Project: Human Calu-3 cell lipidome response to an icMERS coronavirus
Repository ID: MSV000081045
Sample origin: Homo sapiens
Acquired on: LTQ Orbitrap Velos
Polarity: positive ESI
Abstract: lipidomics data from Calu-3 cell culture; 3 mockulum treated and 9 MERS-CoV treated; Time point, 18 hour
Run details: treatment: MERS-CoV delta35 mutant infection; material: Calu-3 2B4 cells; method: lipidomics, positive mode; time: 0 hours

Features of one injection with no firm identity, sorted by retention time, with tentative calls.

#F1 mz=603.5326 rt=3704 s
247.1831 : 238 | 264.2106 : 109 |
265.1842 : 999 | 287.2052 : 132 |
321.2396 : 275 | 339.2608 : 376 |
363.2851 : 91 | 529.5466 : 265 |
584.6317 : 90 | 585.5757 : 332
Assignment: Ion formula probably C39H71O4+.

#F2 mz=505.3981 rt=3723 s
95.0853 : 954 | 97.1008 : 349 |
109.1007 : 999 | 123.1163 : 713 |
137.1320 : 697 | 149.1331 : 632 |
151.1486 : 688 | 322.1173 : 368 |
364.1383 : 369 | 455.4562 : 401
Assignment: Ion formula probably C30H53N2O4+.
Peak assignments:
95.0853 = C7H11+
97.1008 = C7H13+
109.1007 = C8H13+
123.1163 = C9H15+
137.1320 = C10H17+
149.1331 = C11H17+
151.1486 = C11H19+

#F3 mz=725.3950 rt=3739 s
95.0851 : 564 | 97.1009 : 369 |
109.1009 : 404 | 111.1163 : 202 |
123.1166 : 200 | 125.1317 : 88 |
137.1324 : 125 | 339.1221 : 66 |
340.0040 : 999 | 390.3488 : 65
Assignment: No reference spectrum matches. No formula scored well. Low-mass fragments fit 137.1324 C10H17+, 125.1317 C9H17+, 123.1166 C9H15+, 111.1163 C8H15+, 109.1009 C8H13+, 97.1009 C7H13+, 95.0851 C7H11+.

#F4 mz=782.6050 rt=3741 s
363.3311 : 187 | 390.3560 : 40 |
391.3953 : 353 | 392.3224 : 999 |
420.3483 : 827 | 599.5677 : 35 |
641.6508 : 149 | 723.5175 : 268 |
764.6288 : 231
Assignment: Composition C45H85NO7P+; not identified further. This scan alone may not settle the call.

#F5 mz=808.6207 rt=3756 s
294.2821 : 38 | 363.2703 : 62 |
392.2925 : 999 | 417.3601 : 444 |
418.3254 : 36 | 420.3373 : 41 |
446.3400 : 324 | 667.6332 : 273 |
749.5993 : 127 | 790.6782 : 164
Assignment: Ion formula probably C47H87NO7P+.
Peak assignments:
417.3601 = C27H47NO2+•
446.3400 = C24H49NO4P+

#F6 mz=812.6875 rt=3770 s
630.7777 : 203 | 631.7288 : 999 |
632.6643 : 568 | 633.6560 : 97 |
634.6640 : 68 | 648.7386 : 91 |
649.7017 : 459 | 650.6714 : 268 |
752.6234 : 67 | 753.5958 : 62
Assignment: Ion formula probably C48H95NO6P+. This ion alone may not settle the call.

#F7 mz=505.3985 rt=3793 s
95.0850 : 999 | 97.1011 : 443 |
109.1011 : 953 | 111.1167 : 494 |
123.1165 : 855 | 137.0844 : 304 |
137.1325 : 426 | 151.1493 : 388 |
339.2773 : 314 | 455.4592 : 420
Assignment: Ion formula probably C30H53N2O4+. This scan alone may not settle the call.
Peak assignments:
95.0850 = C7H11+
97.1011 = C7H13+
109.1011 = C8H13+
111.1167 = C8H15+
123.1165 = C9H15+
137.1325 = C10H17+

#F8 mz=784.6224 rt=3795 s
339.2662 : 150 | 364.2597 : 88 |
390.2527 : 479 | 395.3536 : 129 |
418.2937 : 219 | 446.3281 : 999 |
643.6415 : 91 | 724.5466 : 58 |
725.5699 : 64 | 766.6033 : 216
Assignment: Ion formula probably C45H87NO7P+. This scan alone may not settle the call.

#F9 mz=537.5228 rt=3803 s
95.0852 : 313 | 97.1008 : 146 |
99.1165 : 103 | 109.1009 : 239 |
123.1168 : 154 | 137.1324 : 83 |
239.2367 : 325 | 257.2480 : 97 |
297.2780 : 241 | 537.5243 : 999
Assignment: Ion formula probably C35H69O3+. This ion alone may not settle the call.
Peak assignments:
95.0852 = C7H11+
97.1008 = C7H13+
99.1165 = C7H15+
109.1009 = C8H13+
123.1168 = C9H15+
137.1324 = C10H17+
239.2367 = C16H31O+
257.2480 = C16H33O2+
297.2780 = C19H37O2+
537.5243 = precursor

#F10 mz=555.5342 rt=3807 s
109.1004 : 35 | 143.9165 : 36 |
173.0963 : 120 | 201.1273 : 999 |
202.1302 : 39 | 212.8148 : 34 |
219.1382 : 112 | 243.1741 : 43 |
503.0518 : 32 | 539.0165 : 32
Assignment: Ion formula probably C35H71O4+. This scan alone may not settle the call.

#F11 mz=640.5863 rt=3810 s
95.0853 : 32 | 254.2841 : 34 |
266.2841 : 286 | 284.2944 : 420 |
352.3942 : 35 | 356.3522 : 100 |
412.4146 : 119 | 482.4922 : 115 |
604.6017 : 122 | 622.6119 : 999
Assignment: Composition C39H78NO5+; not identified further. Much of the strong signal is not assigned to this ion.

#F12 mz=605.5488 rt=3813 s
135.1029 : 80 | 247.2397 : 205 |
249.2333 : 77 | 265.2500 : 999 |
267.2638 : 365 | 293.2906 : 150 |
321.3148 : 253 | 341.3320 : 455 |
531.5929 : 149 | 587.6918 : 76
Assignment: Ion formula probably C39H73O4+. This scan alone may not settle the call.

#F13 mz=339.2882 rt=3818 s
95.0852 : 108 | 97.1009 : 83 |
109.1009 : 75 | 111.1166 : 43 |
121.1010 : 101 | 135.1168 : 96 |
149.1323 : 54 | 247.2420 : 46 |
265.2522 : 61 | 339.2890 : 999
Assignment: C21H39O3+; most likely C21H40O4 as [M+H-H2O]+. No structure assigned.
Peak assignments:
95.0852 = C7H11+
97.1009 = C7H13+
109.1009 = C8H13+
111.1166 = C8H15+
121.1010 = C9H13+
135.1168 = C10H15+
149.1323 = C11H17+
247.2420 = C18H31+
265.2522 = C18H33O+
339.2890 = precursor

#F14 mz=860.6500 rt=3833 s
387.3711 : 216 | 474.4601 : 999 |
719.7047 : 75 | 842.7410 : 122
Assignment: Composition C51H91NO7P+; not identified further. This scan alone may not settle the call.

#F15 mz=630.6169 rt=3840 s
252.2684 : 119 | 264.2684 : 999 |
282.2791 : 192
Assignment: Tentatively the lipid Cer 42:2;O2 (C42H81NO3, [M+H-H2O]+).
Peak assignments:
252.2684 = C17H34N+
264.2684 = C18H34N+
282.2791 = C18H36NO+
